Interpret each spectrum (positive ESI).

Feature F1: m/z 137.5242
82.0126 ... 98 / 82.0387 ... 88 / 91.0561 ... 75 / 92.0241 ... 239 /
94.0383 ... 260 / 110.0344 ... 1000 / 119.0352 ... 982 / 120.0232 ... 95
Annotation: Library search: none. Formula: undetermined. RT = 51 s

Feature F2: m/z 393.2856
209.1304 ... 37 / 275.1702 ... 36 / 292.2031 ... 96 = C16H26N3O2+ / 293.1834 ... 56 /
302.1898 ... 156 / 376.2608 ... 1000 = C21H34N3O3+ (loss of NH3) / 377.2612 ... 280
Annotation: Tentatively CC(C)(C)C(=O)Nc1cc(NC(=O)C(C)(C)C)cc(NC(=O)C(C)(C)C)c1 (C21H33N3O3, [M+NH4]+). Class: Benzene and substituted derivatives. Estimated probability 0.67. RT = 356 s.
Structure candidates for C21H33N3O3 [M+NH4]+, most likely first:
0.67 CC(C)(C)C(=O)Nc1cc(NC(=O)C(C)(C)C)cc(NC(=O)C(C)(C)C)c1
0.05 N-[3,5-bis(2-methylbutanoylamino)phenyl]-2-methylbutanamide, CCC(C)C(=O)Nc1cc(NC(=O)C(C)CC)cc(NC(=O)C(C)CC)c1
0.28 not listed

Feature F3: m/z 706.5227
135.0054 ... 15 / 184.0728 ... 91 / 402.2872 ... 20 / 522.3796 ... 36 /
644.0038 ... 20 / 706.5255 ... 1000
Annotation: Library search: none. Ranked ion formulas (unconfirmed): C39H73NNaO8+ (84% of fragment height). RT = 428 s

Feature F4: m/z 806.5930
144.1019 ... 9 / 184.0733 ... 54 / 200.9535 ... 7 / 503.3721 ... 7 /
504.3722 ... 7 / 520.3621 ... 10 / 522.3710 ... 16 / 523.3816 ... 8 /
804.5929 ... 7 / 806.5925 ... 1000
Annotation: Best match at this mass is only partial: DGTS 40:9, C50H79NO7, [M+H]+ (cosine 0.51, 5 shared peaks). Formula: undetermined. RT = 524 s

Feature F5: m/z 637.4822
135.1165 ... 179 = C10H15+ / 161.1319 ... 206 = C12H17+ / 173.1342 ... 166 / 201.1645 ... 153 = C15H21+ /
267.2113 ... 299 = C20H27+ / 285.2216 ... 260 = C20H29O+ / 335.2587 ... 1000 = C21H35O3+ / 336.2613 ... 291 /
466.4614 ... 195 / 637.4832 ... 916 = C41H65O5+ (precursor)
Annotation: C41H65O5+; most likely C41H64O5 as [M+H]+. No structure assigned. Class: Glycerolipids. Estimated probability 0.87. RT = 538 s

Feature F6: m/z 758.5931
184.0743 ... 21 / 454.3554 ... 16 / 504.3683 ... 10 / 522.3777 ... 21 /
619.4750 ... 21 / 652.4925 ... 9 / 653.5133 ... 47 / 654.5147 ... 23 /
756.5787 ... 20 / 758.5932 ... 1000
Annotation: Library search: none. Formula: undetermined. RT = 556 s

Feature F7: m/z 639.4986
121.1008 ... 142 = C9H13+ / 135.1161 ... 148 = C10H15+ / 159.1180 ... 153 / 269.2277 ... 173 = C20H29+ /
287.2379 ... 221 = C20H31O+ / 335.2585 ... 1000 = C21H35O3+ / 336.2643 ... 177 / 547.4496 ... 129 = C38H59O2+ (loss of C3H8O3) /
621.4918 ... 147 / 639.4968 ... 813 = C41H67O5+ (precursor)
Annotation: C41H67O5+; most likely C41H66O5 as [M+H]+. No structure assigned. Estimated probability 0.99. RT = 558 s

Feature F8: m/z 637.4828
121.1013 ... 181 = C9H13+ / 133.1012 ... 249 = C10H13+ / 161.1333 ... 180 = C12H17+ / 187.1481 ... 165 = C14H19+ /
267.2115 ... 188 = C20H27+ / 285.2217 ... 183 = C20H29O+ / 335.2575 ... 851 = C21H35O3+ / 336.2617 ... 198 /
619.4697 ... 173 = C41H63O4+ (loss of H2O) / 637.4822 ... 1000 = C41H65O5+ (precursor)
Annotation: C41H65O5+; most likely C41H64O5 as [M+H]+. No structure assigned. Class: Glycerolipids. Estimated probability 0.89. RT = 576 s

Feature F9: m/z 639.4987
121.1009 ... 183 = C9H13+ / 131.0859 ... 210 = C10H11+ / 133.1016 ... 200 = C10H13+ / 287.2372 ... 361 = C20H31O+ /
335.2585 ... 850 = C21H35O3+ / 336.2618 ... 243 / 337.2731 ... 317 = C21H37O3+ / 361.2725 ... 210 = C23H37O3+ /
547.4492 ... 178 = C38H59O2+ (loss of C3H8O3) / 639.4982 ... 1000 = C41H67O5+ (precursor)
Annotation: C41H67O5+; most likely C41H66O5 as [M+H]+. No structure assigned. Class: Glycerolipids. Estimated probability 1.00. RT = 594 s

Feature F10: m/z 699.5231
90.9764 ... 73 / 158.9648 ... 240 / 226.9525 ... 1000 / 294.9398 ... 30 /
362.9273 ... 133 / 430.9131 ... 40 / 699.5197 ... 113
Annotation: Reads as inorganic or metal-containing ion. Estimated probability 0.80. RT = 701 s

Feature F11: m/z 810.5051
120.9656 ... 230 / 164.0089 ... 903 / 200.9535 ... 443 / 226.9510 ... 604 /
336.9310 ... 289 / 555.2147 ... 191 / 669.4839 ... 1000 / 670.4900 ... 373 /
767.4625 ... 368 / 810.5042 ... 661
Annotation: Ion formula C45H74NNaO8P+; adduct and structure open. RT = 742 s

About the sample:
Organism: Kyphosus hawaiiensis
Acquired on: maXis
Preparation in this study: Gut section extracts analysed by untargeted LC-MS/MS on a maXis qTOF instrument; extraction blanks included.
Study design: Untargeted metabolomics of gut sections from Kyphosus fish fed monodiets of seaweeds (Sargassum, Gracilaria or a mixture) in captivity, compared with wild-caught fish. The design compares diets and gut sections.
Material: stomach
Setting: farmed
Treatment: Sargassum diet
Title: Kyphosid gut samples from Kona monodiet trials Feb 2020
Tags: fish, seaweed, digestion, metabolomics
